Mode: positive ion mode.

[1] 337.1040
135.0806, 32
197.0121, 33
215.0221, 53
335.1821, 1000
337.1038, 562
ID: Composition C18H18NaO5+; not identified further. This scan alone may not settle the call. Some main peaks are unassigned, so the spectrum may be mixed. Retention time: 4.3 min.

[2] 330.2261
105.0335, 274 [C7H5O+]
125.0593, 73 [C7H9O2+]
149.0592, 1000 [C9H9O2+]
150.0624, 55
209.1167, 120
ID: Likely formula C17H28O5 ([M+NH4]+, ion C17H32NO5+). This scan alone may not settle the call. Retention time: 4.4 min.

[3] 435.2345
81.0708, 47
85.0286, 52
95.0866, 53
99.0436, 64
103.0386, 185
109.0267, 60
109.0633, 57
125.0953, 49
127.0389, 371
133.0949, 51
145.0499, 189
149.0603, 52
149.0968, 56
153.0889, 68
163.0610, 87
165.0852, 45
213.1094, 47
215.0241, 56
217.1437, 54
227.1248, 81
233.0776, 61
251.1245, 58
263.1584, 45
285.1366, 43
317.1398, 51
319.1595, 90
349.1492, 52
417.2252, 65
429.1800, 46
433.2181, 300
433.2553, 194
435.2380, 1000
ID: Precursor loses H2O to 417.2252. Low-mass fragments fit 95.0866 C7H11+, 81.0708 C6H9+. No formula scored well. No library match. Retention time: 4.4 min.

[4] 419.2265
69.0336, 37
81.0326, 146 [C5H5O+]
85.0281, 292 [C4H5O2+]
99.0434, 349 [C5H7O2+]
103.0387, 490 [C4H7O3+]
104.0418, 43
109.0272, 246 [C6H5O2+]
127.0384, 1000 [C6H7O3+]
128.0425, 63
145.0503, 62 [C6H9O4+]
187.0595, 86 [C8H11O5+]
253.0725, 50
269.1763, 75 [C15H25O4+]
417.2203, 38
417.2435, 38
ID: Tentative composition C20H35O9+. Retention time: 4.4 min.
Candidates for C20H36O10 [M+H-H2O]+, with the chance of each: CCCCCC(CC)OC1OC(COC(=O)CC(C)(O)CC(=O)O)C(O)C(O)C1O 0.24; other 0.76

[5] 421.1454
81.0673, 11
99.0433, 10
103.0393, 12 [C4H7O3+]
105.0339, 9 [C7H5O+]
107.0857, 25 [C8H11+]
109.1010, 16 [C8H13+]
121.1006, 21 [C9H13+]
125.0976, 12 [C8H13O+]
127.0386, 16 [C6H7O3+]
135.1163, 15 [C10H15+]
149.0563, 11 [C7H10NaO2+]
149.1320, 45 [C11H17+]
151.1118, 15 [C10H15O+]
155.1056, 19
159.1161, 15 [C12H15+]
161.1316, 10
162.9767, 12
165.1263, 11
167.0223, 10
173.1169, 18 [C9H17O3+]
177.1254, 16
180.9877, 25
195.1382, 29 [C12H19O2+]
213.1159, 12
219.0587, 14
222.1188, 21
229.1437, 42 [C12H21O4+]
269.1737, 109
270.1776, 17
277.2177, 38
287.1158, 13
333.0873, 15
369.1964, 12
387.2002, 11
419.2381, 62
421.1453, 1000 [precursor]
ID: Tentative composition C19H26NaO9+. This scan alone may not settle the call. Retention time: 4.5 min.

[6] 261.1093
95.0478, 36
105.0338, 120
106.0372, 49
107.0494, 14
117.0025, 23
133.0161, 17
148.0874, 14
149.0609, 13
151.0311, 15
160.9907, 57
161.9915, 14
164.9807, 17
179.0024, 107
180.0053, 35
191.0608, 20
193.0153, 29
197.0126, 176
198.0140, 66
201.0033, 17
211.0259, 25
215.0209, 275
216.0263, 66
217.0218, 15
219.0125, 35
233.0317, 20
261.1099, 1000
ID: Tentative composition C13H18NaO4+. This ion alone may not settle the call. Retention time: 4.5 min.

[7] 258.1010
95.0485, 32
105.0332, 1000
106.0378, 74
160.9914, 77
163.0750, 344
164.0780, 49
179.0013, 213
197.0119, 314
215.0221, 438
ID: Probably not a sample metabolite as such: calcium adduct ion, CaC10H20NO4+. Retention time: 4.5 min.

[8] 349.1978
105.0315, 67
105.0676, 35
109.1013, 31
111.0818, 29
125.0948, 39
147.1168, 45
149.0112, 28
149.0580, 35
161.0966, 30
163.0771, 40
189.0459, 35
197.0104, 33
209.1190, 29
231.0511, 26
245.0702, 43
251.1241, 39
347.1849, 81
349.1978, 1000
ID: Tentative composition C20H29O5+. This scan alone may not settle the call. Retention time: 4.6 min.

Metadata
Organism or sample type: Homo sapiens
Mass spectrometer: maXis
Preparation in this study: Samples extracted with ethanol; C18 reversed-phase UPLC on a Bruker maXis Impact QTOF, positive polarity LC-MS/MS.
Clinical group: healthy late preterm infant
Method: C18 RP-UPLC maXis Impact positive mode
Material: oral cavity swab
Accession: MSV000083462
